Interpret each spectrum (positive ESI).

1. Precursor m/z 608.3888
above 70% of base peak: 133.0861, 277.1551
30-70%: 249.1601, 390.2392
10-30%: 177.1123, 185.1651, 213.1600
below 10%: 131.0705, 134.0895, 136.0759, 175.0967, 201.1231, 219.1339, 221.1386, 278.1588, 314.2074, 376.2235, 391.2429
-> Fragments with one fitting formula: 136.0759 C8H10NO+, 133.0861 C6H13O3+, 131.0705 C6H11O3+. Commonly read as 133.0861 (polyethylene glycol unit), though other structures fit. Ranked ion formulas (unconfirmed): C32H54N3O8+ 0.35. Elutes at 3.0 min.

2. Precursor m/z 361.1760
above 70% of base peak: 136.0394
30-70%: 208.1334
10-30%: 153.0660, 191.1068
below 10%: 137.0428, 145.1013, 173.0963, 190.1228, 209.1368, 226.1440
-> Tentative composition C19H25N2O5+. Elutes at 3.0 min.
Assigned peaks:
  136.0394: C7H6NO2+
  145.1013: C11H13+
  153.0660: C7H9N2O2+
  173.0963: C12H13O+ (loss of C7H12N2O4)
  190.1228: C12H16NO+ (loss of C7H9NO4)
  191.1068: C12H15O2+ (loss of C7H10N2O3)
  208.1334: C12H18NO2+ (loss of C7H7NO3)
  226.1440: C12H20NO3+ (loss of C7H5NO2)

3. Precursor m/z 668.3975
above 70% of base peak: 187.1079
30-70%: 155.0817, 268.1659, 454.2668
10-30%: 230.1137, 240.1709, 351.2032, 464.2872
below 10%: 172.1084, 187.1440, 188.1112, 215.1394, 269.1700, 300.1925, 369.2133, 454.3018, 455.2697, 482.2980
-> C31H54N7O9+; most likely C31H53N7O9 as [M+H]+. No structure assigned. Elutes at 3.1 min.
Assigned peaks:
  155.0817: C7H11N2O2+
  172.1084: C7H14N3O2+
  187.1079: C8H15N2O3+
  187.1440: C9H19N2O2+
  230.1137: C9H16N3O4+
  240.1709: C12H22N3O2+
  268.1659: C13H22N3O3+
  351.2032: C17H27N4O4+
  454.2668: C21H36N5O6+
  482.2980: C23H40N5O6+ (loss of C8H14N2O3)

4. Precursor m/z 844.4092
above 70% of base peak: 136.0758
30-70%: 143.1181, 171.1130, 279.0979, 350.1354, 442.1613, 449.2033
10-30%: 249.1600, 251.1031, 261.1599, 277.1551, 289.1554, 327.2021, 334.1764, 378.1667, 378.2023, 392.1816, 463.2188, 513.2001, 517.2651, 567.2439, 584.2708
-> Fragments with one fitting formula: 171.1130 C8H15N2O2+, 143.1181 C7H15N2O+, 136.0758 C8H10NO+. Commonly read as 136.0758 (tyrosine immonium), though other structures fit. Elutes at 3.1 min.

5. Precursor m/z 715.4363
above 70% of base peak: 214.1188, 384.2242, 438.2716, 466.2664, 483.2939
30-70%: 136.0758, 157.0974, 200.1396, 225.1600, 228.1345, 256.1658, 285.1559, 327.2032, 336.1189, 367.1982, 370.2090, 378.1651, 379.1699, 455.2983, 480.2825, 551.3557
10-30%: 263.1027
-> Fragments with one fitting formula: 157.0974 C7H13N2O2+, 136.0758 C8H10NO+. Commonly read as 136.0758 (tyrosine immonium), though other structures fit. Elutes at 3.1 min.

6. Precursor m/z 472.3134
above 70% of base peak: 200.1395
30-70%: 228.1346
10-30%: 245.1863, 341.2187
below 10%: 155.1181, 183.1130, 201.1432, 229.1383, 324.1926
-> Fragments with one fitting formula: 155.1181 C8H15N2O+. Ranked ion formulas (unconfirmed): C22H42N5O6+ 0.13. Elutes at 3.1 min.

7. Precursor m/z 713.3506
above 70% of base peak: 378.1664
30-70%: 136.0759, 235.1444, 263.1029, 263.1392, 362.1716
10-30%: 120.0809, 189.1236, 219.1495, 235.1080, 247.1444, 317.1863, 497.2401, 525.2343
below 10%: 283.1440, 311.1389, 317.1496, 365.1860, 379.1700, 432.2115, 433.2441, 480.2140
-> Fragments with one fitting formula: 136.0759 C8H10NO+, 120.0809 C8H10N+. Commonly read as 136.0759 (tyrosine immonium), 120.0809 (phenylalanine immonium), though other structures fit. Elutes at 3.1 min.

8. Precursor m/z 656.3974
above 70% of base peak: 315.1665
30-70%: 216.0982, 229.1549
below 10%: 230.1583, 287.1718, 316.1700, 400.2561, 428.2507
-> No annotation. Elutes at 3.3 min.

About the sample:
Organism or sample type: Lysobacter sp. YR284
Acquired on: Q Exactive
Strain: Lysobacter sp. YR284
Method: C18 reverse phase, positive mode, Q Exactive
Medium: R2A
Extract: methanol-water (1:1)
Material: culture supernatant
Title: Populus trees 153 microbial isolates
Tags: Populus tree, Plant-microbiome
